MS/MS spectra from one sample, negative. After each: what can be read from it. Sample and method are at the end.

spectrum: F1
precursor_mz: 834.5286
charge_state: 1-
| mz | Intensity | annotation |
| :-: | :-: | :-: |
| 84.121 | 220 |  |
| 152.995 | 335 | C3H6O5P- |
| 168.036 | 228 |  |
| 229.878 | 223 |  |
| 283.263 | 1000 |  |
| 301.210 | 370 |  |
| 303.234 | 866 |  |
| 419.260 | 619 | C28H35O3- |
| 463.322 | 237 | C31H43O3- |
| 747.494 | 436 | C43H72O8P- |
| 766.538 | 721 |  |
| 815.428 | 319 |  |
$$$$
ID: Ion formula probably C46H77NO10P-. tR 1042 s. Energy setting: 25.

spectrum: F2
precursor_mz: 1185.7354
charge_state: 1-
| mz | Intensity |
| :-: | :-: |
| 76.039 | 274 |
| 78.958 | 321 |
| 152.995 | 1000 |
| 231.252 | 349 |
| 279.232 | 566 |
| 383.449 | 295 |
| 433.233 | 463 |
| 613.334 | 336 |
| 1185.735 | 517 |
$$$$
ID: Ion formula probably C63H111O16P2-. A better scan would help confirm this. tR 1035 s. Energy setting: 25.

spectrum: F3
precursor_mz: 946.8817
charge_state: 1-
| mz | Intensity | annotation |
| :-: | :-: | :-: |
| 77.911 | 99 |  |
| 82.891 | 94 |  |
| 88.936 | 85 |  |
| 112.146 | 86 |  |
| 112.985 | 158 |  |
| 255.233 | 201 | C16H31O2- |
| 283.264 | 1000 | C18H35O2- |
| 301.191 | 164 |  |
| 301.232 | 511 |  |
$$$$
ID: Ion formula probably C60H116NO6-. Likely class: Fatty Acyls. tR 1032 s. Energy setting: 25.
Candidates for C60H117NO6 [M-H]-, with the chance of each: 2-[bis(2-octadecanoyloxyethyl)amino]ethyl octadecanoate, CCCCCCCCCCCCCCCCCC(=O)OCCN(CCOC(=O)CCCCCCCCCCCCCCCCC)CCOC(=O)CCCCCCCCCCCCCCCCC 43% | something else 57%

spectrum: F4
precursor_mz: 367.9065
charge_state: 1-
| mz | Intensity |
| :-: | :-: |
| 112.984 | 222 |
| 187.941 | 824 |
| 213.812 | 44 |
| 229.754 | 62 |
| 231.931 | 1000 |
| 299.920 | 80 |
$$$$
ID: Likely inorganic or metal-containing ion. tR 1027 s. Energy setting: 25.

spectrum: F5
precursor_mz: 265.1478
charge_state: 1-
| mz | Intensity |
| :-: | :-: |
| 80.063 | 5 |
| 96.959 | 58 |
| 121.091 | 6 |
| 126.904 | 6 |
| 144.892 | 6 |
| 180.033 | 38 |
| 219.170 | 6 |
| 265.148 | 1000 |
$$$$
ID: Ion formula probably C12H25O4S-. A better scan would help confirm this. tR 1034 s. Energy setting: 25.

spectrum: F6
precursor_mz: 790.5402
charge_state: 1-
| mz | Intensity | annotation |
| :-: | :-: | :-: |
| 78.958 | 96 |  |
| 93.947 | 102 |  |
| 108.857 | 92 |  |
| 120.057 | 86 |  |
| 154.987 | 87 |  |
| 255.236 | 90 |  |
| 283.270 | 698 |  |
| 301.213 | 182 |  |
| 327.232 | 1000 | C22H31O2- |
| 472.382 | 85 |  |
| 480.311 | 231 | C30H42NO4- |
| 790.543 | 516 | C45H77NO8P- precursor |
$$$$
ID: C45H77NO8P-; most likely C45H78NO8P as [M-H]-. No structure assigned. A better scan would help confirm this. tR 1029 s. Energy setting: 25.

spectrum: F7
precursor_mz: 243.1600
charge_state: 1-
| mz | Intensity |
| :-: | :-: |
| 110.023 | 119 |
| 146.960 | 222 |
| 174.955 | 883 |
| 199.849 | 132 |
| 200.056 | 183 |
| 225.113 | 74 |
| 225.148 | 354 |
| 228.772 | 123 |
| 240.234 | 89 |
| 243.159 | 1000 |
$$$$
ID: Ion formula probably C13H23O4-. The spectrum may be mixed. tR 1036 s. Energy setting: 25.

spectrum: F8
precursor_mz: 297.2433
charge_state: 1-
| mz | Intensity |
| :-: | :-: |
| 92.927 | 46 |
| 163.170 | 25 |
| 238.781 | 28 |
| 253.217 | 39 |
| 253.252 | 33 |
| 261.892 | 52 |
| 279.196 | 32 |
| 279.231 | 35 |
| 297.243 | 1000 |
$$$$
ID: Ion formula probably C18H33O3-. tR 1043 s. Energy setting: 25.

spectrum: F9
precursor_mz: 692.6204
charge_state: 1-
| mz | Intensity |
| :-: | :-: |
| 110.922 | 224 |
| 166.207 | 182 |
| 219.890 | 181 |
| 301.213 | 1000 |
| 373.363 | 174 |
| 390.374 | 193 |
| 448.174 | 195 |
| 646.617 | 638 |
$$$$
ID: Ion formula probably C43H82NO5-. Some main peaks are unassigned, so the spectrum may be mixed. tR 1028 s. Energy setting: 25.

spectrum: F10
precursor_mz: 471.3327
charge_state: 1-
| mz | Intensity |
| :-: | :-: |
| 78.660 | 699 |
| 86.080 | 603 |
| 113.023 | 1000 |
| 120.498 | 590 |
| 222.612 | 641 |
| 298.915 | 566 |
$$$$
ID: Composition C26H47O7-; not identified further. A better scan would help confirm this. Some main peaks are unassigned, so the spectrum may be mixed. tR 1028 s. Energy setting: 25.

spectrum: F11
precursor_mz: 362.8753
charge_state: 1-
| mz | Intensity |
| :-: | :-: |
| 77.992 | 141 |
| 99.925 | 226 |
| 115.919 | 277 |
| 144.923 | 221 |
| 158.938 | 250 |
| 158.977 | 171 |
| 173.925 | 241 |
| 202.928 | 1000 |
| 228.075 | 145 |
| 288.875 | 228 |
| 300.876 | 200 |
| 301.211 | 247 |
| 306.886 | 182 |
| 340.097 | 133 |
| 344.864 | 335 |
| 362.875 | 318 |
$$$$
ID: Likely inorganic or metal-containing ion. tR 1033 s. Energy setting: 25.

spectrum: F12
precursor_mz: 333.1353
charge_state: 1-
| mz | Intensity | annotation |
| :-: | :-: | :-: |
| 112.984 | 119 |  |
| 265.147 | 1000 | C12H25O4S- |
| 301.214 | 198 |  |
$$$$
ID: [M-H+HCOONa]- of C12H26O4S; probably Dodecyl sulfate, CCCCCCCCCCCCOS(=O)(=O)O or a near isomer. Another ion of the same compound would help confirm this. tR 1037 s. Energy setting: 25.

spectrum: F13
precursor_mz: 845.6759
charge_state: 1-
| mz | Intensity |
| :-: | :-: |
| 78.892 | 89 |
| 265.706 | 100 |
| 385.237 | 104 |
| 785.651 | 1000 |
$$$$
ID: Composition C47H94N2O8P-; not identified further. tR 1030 s. Energy setting: 25.

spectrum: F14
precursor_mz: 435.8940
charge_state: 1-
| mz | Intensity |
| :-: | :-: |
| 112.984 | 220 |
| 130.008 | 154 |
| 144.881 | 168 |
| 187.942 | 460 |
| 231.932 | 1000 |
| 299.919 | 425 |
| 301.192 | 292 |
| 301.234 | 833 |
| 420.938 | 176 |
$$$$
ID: Likely inorganic or metal-containing ion. tR 1034 s. Energy setting: 25.

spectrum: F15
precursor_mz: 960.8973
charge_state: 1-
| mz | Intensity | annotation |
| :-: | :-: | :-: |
| 110.931 | 43 |  |
| 229.292 | 50 |  |
| 252.869 | 42 |  |
| 283.264 | 1000 | C18H35O2- |
| 314.015 | 39 |  |
| 856.688 | 38 |  |
| 930.764 | 42 |  |
$$$$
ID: Ion formula probably C61H118NO6-. tR 1039 s. Energy setting: 25.

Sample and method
Organism: Mus musculus
Instrument: Thermo Q Exactive Plus Orbitrap
Study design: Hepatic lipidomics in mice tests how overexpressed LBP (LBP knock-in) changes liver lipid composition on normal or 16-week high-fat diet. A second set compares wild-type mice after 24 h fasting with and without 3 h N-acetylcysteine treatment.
Material: liver
Genotype: wild type
Method: negative mode, reversed phase C18
Time: 3 h NAC
Treatment: 24 h fasting then N-acetylcysteine
Dataset: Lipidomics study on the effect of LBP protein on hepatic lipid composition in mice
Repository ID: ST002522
